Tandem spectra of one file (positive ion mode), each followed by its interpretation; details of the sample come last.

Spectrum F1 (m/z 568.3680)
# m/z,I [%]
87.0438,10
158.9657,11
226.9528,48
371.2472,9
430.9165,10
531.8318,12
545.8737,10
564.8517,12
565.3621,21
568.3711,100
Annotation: Low-mass fragments fit 87.0438 C4H7O2+. No confident formula. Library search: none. RT = 7.5 min

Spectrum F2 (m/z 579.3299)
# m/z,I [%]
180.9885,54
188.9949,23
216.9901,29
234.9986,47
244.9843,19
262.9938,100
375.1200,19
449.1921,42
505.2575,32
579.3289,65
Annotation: Best ion formula, uncertain: C28H52O10P+. RT = 7.3 min.
Fragment ions: 579.3289 = C28H52O10P+ (precursor); 505.2575 = C24H42O9P+ (loss of C4H10O); 449.1921 = C20H34O9P+; 262.9938 = C8H8O8P+; 244.9843 = C8H6O7P+; 234.9986 = C7H8O7P+; 216.9901 = C7H6O6P+; 188.9949 = C6H6O5P+; 180.9885 = C4H6O6P+

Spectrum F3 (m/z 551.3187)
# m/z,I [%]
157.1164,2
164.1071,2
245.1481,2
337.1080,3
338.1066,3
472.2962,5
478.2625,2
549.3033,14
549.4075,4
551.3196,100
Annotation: Best ion formula, uncertain: C28H48NaO9+. Another ion of the same compound would help confirm this. RT = 7.5 min

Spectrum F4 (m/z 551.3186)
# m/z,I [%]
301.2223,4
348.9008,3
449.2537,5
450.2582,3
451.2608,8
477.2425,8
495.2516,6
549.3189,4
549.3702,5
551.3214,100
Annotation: Best ion formula, uncertain: C28H48NaO9+. Another ion of the same compound would help confirm this. RT = 7.5 min

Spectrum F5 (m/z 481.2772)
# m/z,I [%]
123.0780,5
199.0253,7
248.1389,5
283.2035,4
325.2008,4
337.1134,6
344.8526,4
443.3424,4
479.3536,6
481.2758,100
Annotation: Best ion formula, uncertain: C24H42NaO8+. Another ion of the same compound would help confirm this. RT = 7.3 min

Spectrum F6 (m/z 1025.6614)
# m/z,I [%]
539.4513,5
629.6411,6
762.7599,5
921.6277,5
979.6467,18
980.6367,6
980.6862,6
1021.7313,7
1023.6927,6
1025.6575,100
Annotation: Precursor loses CH3NO to 980.6367. No confident formula. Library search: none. RT = 7.5 min

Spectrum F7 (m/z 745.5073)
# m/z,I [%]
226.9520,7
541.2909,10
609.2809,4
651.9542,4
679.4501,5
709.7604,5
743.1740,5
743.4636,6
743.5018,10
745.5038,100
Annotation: Best ion formula, uncertain: C38H74NaO12+. A better scan would help confirm this. RT = 7.6 min

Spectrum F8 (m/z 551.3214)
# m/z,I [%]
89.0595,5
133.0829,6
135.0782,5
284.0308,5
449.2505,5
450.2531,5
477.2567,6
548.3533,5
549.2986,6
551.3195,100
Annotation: Best ion formula, uncertain: C28H48NaO9+. Another ion of the same compound would help confirm this. RT = 7.5 min

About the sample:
Organism or sample type: Homo sapiens
Acquired on: maXis
Study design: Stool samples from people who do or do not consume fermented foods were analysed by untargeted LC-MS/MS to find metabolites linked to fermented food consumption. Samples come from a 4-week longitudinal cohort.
Run details: material: feces
Study: Danone fermentation study
